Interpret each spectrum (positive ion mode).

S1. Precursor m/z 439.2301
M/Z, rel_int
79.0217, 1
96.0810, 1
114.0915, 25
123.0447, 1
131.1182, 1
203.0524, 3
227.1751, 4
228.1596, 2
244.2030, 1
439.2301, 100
Low-mass fragments fit 114.0915 C6H12NO+. Formula: undetermined. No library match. It comes off at 2.2 min.

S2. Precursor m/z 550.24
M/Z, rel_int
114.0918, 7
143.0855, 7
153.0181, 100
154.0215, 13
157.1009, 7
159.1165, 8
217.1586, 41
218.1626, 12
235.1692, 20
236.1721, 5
Low-mass fragments fit 157.1009 C12H13+, 153.0181 C7H5O4+, 143.0855 C11H11+, 114.0918 C6H12NO+. Formula: undetermined. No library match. It comes off at 2.2 min.

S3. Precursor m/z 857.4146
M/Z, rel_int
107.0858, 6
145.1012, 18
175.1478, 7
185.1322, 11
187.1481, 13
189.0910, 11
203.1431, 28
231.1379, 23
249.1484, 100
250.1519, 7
Low-mass fragments fit 145.1012 C11H13+, 107.0858 C8H11+. Formula: undetermined. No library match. It comes off at 2.2 min.

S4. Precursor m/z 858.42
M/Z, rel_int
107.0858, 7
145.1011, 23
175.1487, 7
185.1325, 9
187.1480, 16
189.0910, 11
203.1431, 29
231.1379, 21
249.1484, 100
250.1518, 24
Low-mass fragments fit 145.1011 C11H13+, 107.0858 C8H11+. Formula: undetermined. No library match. It comes off at 2.2 min.

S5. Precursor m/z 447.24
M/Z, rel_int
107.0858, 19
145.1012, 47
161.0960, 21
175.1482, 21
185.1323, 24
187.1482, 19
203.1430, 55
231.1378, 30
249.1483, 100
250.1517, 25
Low-mass fragments fit 161.0960 C11H13O+, 145.1012 C11H13+, 107.0858 C8H11+. Formula: undetermined. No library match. It comes off at 2.3 min.

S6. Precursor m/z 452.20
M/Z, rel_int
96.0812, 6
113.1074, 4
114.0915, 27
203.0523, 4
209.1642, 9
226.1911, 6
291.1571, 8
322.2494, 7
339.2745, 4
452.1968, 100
Low-mass fragments fit 114.0915 C6H12NO+, 113.1074 C6H13N2+, 96.0812 C6H10N+. Formula: undetermined. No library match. It comes off at 2.3 min.

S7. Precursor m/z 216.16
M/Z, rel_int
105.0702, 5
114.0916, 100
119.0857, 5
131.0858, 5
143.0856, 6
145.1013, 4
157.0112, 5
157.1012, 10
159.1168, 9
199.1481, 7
Low-mass fragments fit 114.0916 C6H12NO+. Formula: undetermined. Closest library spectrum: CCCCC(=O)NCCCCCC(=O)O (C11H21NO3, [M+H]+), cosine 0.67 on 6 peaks; too weak to name it. It comes off at 2.4 min.

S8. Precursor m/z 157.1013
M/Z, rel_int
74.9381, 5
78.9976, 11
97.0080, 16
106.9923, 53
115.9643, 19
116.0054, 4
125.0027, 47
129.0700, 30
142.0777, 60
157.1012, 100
Low-mass fragments fit 129.0700 C10H9+. Formula: undetermined. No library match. It comes off at 2.4 min.

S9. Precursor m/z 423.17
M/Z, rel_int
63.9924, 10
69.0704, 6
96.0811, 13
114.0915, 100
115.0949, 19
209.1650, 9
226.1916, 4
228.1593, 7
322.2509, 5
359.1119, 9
Low-mass fragments fit 114.0915 C6H12NO+, 96.0811 C6H10N+, 69.0704 C5H9+. Formula: undetermined. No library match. It comes off at 2.5 min.

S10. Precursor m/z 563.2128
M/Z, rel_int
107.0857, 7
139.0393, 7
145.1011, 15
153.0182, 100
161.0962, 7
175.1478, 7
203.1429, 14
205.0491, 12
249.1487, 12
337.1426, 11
Low-mass fragments fit 145.1011 C11H13+, 139.0393 C7H7O3+, 107.0857 C8H11+. Formula: undetermined. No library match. It comes off at 2.5 min.

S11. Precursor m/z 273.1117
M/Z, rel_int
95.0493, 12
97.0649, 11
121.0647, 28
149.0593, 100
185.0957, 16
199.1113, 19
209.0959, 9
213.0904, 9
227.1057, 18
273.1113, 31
Low-mass fragments fit 121.0647 C8H9O+, 97.0649 C6H9O+, 95.0493 C6H7O+. Formula: undetermined. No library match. It comes off at 2.6 min.

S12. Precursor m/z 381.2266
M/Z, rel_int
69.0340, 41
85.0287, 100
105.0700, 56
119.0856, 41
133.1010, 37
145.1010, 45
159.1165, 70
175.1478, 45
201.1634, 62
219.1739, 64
Low-mass fragments fit 159.1165 C12H15+, 145.1010 C11H13+, 133.1010 C10H13+, 119.0856 C9H11+, 105.0700 C8H9+, 85.0287 C4H5O2+, 69.0340 C4H5O+. Formula: undetermined. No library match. It comes off at 2.6 min.

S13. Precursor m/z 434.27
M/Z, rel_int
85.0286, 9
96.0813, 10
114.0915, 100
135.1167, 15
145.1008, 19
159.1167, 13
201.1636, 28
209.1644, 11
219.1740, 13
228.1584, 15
Low-mass fragments fit 159.1167 C12H15+, 135.1167 C10H15+, 114.0915 C6H12NO+, 96.0813 C6H10N+, 85.0286 C4H5O2+. Formula: undetermined. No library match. It comes off at 2.6 min.

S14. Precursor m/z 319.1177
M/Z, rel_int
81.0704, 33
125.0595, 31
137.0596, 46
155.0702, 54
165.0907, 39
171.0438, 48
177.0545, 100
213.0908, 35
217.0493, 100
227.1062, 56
Low-mass fragments fit 155.0702 C8H11O3+, 125.0595 C7H9O2+, 81.0704 C6H9+. Formula: undetermined. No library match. It comes off at 2.7 min.

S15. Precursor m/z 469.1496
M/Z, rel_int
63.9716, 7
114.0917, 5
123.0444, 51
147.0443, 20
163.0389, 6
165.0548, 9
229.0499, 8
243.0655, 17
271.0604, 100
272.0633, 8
Likely calcium adduct ion: CaC16H32N3O8Cl+. It comes off at 2.7 min.

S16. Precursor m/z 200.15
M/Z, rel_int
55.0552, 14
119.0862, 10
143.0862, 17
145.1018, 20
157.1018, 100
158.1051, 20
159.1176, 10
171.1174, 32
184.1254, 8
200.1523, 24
Formula: undetermined. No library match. It comes off at 2.7 min.

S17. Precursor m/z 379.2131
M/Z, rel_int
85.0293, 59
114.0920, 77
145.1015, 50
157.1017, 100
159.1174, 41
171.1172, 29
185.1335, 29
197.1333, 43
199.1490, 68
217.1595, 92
Low-mass fragments fit 171.1172 C13H15+, 159.1174 C12H15+, 157.1017 C12H13+, 145.1015 C11H13+. Formula: undetermined. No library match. It comes off at 2.7 min.

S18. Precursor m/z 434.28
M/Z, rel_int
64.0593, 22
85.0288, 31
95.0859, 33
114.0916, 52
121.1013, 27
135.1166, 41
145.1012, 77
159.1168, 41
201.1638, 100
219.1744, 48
Low-mass fragments fit 159.1168 C12H15+, 145.1012 C11H13+, 135.1166 C10H15+, 121.1013 C9H13+, 114.0916 C6H12NO+, 95.0859 C7H11+, 85.0288 C4H5O2+. Formula: undetermined. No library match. It comes off at 2.7 min.

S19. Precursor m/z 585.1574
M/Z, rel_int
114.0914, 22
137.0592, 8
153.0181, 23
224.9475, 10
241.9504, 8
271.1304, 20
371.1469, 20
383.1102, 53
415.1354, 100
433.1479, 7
Low-mass fragments fit 153.0181 C7H5O4+, 114.0914 C6H12NO+. Formula: undetermined. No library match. It comes off at 2.8 min.

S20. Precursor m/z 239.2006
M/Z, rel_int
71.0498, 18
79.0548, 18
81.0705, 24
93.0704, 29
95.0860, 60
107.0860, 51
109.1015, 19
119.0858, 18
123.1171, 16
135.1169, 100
Low-mass fragments fit 135.1169 C10H15+, 123.1171 C9H15+, 109.1015 C8H13+, 107.0860 C8H11+, 95.0860 C7H11+, 93.0704 C7H9+, 81.0705 C6H9+, 79.0548 C6H7+. Formula: undetermined. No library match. It comes off at 2.8 min.

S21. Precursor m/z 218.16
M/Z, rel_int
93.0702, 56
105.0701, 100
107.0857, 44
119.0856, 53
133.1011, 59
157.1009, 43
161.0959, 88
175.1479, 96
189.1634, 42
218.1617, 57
Formula: undetermined. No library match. It comes off at 2.9 min.

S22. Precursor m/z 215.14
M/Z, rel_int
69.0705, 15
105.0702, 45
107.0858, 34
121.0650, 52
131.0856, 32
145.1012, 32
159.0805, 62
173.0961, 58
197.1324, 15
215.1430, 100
Low-mass fragments fit 145.1012 C11H13+, 121.0650 C8H9O+, 107.0858 C8H11+, 105.0702 C8H9+. Formula: undetermined. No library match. It comes off at 2.9 min.

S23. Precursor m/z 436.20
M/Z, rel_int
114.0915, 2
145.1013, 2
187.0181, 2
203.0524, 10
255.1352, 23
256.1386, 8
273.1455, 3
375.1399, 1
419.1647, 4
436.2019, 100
Low-mass fragments fit 145.1013 C11H13+, 114.0915 C6H12NO+. Formula: undetermined. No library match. It comes off at 3.0 min.

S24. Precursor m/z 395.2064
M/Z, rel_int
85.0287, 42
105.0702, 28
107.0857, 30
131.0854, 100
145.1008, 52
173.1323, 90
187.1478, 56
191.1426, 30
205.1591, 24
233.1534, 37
Low-mass fragments fit 173.1323 C13H17+, 131.0854 C10H11+, 107.0857 C8H11+, 105.0702 C8H9+, 85.0287 C4H5O2+. Formula: undetermined. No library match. It comes off at 3.0 min.

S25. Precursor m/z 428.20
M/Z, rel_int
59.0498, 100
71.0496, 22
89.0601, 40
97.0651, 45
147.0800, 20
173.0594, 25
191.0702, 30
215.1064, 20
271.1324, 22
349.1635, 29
Likely formula C21H30O9 ([M+H]+, ion C21H31O9+). The selected precursor is its M+1 isotope peak. It comes off at 3.0 min.

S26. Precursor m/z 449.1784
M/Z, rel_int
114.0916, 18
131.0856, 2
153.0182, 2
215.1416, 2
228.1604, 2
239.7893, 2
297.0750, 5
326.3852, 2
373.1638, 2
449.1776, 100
Low-mass fragments fit 153.0182 C7H5O4+, 131.0856 C10H11+, 114.0916 C6H12NO+. Formula: undetermined. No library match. It comes off at 3.0 min.

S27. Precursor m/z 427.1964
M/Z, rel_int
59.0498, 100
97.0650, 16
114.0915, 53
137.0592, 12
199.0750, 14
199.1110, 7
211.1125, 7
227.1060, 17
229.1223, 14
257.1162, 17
Low-mass fragments fit 114.0915 C6H12NO+, 97.0650 C6H9O+. Formula: undetermined. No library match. It comes off at 3.1 min.

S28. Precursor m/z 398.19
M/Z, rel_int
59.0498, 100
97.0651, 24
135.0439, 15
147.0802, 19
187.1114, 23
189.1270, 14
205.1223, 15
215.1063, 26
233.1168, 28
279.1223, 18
Tentative composition C20H29O8+. The selected precursor is its M+1 isotope peak. It comes off at 3.1 min.

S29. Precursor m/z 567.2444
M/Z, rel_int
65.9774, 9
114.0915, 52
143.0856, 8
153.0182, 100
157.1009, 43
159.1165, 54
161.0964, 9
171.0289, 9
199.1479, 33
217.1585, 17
Low-mass fragments fit 171.0289 C7H7O5+, 157.1009 C12H13+, 143.0856 C11H11+, 114.0915 C6H12NO+. Formula: undetermined. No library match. It comes off at 3.1 min.

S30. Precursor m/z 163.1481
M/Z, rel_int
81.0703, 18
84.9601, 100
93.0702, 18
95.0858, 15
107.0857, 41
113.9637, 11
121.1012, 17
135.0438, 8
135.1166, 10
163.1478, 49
Low-mass fragments fit 135.1166 C10H15+, 121.1012 C9H13+, 107.0857 C8H11+, 95.0858 C7H11+, 93.0702 C7H9+, 81.0703 C6H9+. Formula: undetermined. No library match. It comes off at 3.1 min.

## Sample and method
Sample origin: Euphorbiaceae
MS platform: Q-Exactive Plus
Preparation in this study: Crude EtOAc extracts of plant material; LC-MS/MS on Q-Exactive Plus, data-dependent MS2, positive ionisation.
Material: plant crude extract
Method: Q-Exactive Plus, ddMS2, positive mode
Extract: ethyl acetate
Setting: New Caledonia
Study: New Caledonian Euphorbiaceae part2
Accession: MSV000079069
